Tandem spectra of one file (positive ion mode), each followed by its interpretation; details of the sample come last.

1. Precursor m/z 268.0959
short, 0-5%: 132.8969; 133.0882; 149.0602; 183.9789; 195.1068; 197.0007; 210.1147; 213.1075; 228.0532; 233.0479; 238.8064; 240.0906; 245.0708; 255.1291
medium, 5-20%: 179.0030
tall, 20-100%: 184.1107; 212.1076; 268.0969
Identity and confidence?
Best ion formula, uncertain: C16H14NO3+. This scan alone may not settle the call. It comes off at 268 s.
Candidates for C16H15NO4 [M+H-H2O]+, with the chance of each: 0.30 Coumarin 343, O=C(O)c1cc2cc3c4c(c2oc1=O)CCCN4CCC3 | 0.70 other
Assigned peaks: 268.0969 = C16H14NO3+ precursor | 212.1076 = C14H14NO+ | 184.1107 = C13H14N+ | 149.0602 = C9H9O2+

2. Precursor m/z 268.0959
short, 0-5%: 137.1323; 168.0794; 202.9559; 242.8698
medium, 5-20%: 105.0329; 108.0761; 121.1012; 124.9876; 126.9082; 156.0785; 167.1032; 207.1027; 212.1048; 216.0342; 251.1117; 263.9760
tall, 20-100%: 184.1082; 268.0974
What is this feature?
Best ion formula, uncertain: C16H14NO3+. This scan alone may not settle the call. It comes off at 269 s.

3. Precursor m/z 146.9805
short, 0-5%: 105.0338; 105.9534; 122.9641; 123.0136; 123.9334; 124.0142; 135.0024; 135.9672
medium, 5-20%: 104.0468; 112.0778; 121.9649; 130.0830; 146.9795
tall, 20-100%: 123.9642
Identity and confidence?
Likely inorganic or metal-containing ion. It comes off at 275 s.

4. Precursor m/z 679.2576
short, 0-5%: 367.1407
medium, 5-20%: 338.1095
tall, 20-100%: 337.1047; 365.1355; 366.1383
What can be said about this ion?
Tentative formulas, best first: C33H43O15+ 0.39. It comes off at 286 s.

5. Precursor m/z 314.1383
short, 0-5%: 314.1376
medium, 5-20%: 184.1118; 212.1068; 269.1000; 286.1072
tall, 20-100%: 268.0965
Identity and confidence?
Likely Coumarin 314, CCOC(=O)c1cc2cc3c4c(c2oc1=O)CCCN4CCC3 (C18H19NO4, [M+H]+). It comes off at 290 s.
Candidates for C18H19NO4 [M+H]+, with the chance of each: 0.89 Coumarin 314, CCOC(=O)c1cc2cc3c4c(c2oc1=O)CCCN4CCC3 | 0.11 other
Assigned peaks: 314.1376 = C18H20NO4+ precursor | 286.1072 = C16H16NO4+ | 268.0965 = C16H14NO3+ | 212.1068 = C14H14NO+ | 184.1118 = C13H14N+

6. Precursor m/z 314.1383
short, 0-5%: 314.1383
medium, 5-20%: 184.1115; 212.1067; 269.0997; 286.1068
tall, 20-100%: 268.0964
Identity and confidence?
Likely Coumarin 314, CCOC(=O)c1cc2cc3c4c(c2oc1=O)CCCN4CCC3 (C18H19NO4, [M+H]+). It comes off at 291 s.
Candidates for C18H19NO4 [M+H]+, with the chance of each: 0.89 Coumarin 314, CCOC(=O)c1cc2cc3c4c(c2oc1=O)CCCN4CCC3 | 0.11 other
Assigned peaks: 314.1383 = C18H20NO4+ precursor | 286.1068 = C16H16NO4+ | 268.0964 = C16H14NO3+ | 212.1067 = C14H14NO+ | 184.1115 = C13H14N+

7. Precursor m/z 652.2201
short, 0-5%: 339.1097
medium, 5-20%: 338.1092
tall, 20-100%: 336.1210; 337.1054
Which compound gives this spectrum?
Tentative formulas, best first: C37H34NO10+ 0.11. It comes off at 294 s.

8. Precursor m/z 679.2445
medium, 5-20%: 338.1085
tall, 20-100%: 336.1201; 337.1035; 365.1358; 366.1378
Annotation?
Tentative formulas, best first: C29H43O18+ 0.47. It comes off at 295 s.

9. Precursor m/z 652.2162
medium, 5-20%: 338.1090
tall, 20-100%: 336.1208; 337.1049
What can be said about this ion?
Tentative formulas, best first: C30H39NO13P+ 0.11. It comes off at 295 s.

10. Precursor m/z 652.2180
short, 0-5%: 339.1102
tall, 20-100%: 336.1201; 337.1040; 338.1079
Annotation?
Tentative formulas, best first: C37H34NO10+ 0.14. It comes off at 297 s.

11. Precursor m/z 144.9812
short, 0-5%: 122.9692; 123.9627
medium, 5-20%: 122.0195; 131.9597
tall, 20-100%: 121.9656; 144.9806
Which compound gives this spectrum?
Likely inorganic or metal-containing ion. It comes off at 300 s.

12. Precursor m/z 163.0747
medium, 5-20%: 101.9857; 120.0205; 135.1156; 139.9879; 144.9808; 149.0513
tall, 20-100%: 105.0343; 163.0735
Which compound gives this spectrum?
Tentative formulas, best first: C10H11O2+ 0.71. It comes off at 301 s.

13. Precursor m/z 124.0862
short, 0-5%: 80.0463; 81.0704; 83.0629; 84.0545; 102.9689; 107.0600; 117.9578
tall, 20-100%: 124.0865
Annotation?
Best ion formula, uncertain: C6H10N3+. This scan alone may not settle the call. It comes off at 305 s.

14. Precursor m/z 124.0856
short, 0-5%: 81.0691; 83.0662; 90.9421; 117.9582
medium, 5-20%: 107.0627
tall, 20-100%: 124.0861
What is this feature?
Best ion formula, uncertain: C4H11N3Na+. This scan alone may not settle the call. It comes off at 306 s.

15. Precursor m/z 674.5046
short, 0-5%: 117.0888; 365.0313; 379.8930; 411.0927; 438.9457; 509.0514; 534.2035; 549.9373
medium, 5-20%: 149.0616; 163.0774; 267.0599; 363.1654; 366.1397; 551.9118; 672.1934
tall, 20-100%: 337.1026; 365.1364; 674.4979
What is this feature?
Best ion formula, uncertain: C33H72NO12+. This scan alone may not settle the call. It comes off at 308 s.

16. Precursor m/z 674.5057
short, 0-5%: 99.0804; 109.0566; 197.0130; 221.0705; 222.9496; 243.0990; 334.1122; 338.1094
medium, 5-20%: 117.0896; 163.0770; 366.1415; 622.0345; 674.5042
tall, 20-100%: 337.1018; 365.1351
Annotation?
Best ion formula, uncertain: C33H72NO12+. It comes off at 308 s.

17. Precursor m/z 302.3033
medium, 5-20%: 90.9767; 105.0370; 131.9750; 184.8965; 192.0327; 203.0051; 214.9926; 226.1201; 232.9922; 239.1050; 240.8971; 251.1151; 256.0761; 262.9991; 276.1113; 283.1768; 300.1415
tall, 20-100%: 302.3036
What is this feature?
Best ion formula, uncertain: C18H40NO2+. This scan alone may not settle the call. It comes off at 312 s.

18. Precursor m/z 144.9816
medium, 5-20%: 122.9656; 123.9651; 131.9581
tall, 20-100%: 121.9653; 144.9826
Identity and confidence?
Likely inorganic or metal-containing ion. It comes off at 318 s.

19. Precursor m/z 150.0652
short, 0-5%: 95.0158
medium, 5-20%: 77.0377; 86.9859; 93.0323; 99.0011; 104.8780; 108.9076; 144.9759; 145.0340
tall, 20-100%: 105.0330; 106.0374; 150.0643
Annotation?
Tentative formulas, best first: C7H8N3O+ 0.25. It comes off at 323 s.

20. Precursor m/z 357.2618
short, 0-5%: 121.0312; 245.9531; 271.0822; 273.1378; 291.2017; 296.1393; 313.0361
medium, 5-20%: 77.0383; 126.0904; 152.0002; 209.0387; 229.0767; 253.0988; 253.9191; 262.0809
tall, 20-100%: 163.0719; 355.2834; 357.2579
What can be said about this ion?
Low-mass fragments fit 77.0383 C6H5+. It comes off at 333 s.

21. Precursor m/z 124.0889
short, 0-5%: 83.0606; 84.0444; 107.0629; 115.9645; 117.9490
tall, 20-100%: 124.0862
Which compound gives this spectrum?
Best ion formula, uncertain: C6H10N3+. It comes off at 335 s.

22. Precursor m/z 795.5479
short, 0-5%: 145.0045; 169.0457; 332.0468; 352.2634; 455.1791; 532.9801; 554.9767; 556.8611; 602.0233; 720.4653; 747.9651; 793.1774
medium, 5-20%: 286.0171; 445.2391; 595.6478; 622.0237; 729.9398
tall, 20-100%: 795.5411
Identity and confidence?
Best ion formula, uncertain: C39H80NaO14+. This ion alone may not settle the call. It comes off at 339 s.

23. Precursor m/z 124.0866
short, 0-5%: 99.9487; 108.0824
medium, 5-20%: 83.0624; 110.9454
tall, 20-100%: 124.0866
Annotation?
Best ion formula, uncertain: C6H10N3+. This scan alone may not settle the call. It comes off at 340 s.

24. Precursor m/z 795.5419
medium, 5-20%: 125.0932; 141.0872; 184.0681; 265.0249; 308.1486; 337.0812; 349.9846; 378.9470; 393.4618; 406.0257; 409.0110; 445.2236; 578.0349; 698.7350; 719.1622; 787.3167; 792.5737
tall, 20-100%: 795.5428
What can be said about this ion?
Best ion formula, uncertain: C39H80NaO14+. This ion alone may not settle the call. It comes off at 340 s.

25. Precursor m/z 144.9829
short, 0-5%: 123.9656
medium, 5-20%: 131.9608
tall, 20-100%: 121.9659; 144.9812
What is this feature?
Likely inorganic or metal-containing ion. It comes off at 341 s.

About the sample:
Mass spectrometer: impact
Run type: standard
Method: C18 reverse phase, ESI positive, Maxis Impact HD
Study: Malawi Legume Study
Tags: Stool, metabolomics
